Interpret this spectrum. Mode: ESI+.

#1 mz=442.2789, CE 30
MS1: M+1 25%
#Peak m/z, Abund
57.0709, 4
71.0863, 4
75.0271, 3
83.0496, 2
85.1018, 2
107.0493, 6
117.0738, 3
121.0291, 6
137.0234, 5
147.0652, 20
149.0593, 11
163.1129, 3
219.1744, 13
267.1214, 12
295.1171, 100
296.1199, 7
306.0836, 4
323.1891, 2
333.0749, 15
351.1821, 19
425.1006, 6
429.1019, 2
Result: Fragments with one fitting formula: 137.0234 C7H5O3+, 107.0493 C7H7O+. Elutes at 14.7 min.

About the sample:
Organism or sample type: Homo sapiens
Mass spectrometer: Agilent 6545 QTOF
Run details: strain: MDA-MB-231; genotype: control (empty vector); extract: 80% methanol; material: breast cancer cells; chromatography: Reversed phase; Agilent InfityLab Poroshell 120 SB-C18 (100 x 2.1mm, 2.7um)
Project: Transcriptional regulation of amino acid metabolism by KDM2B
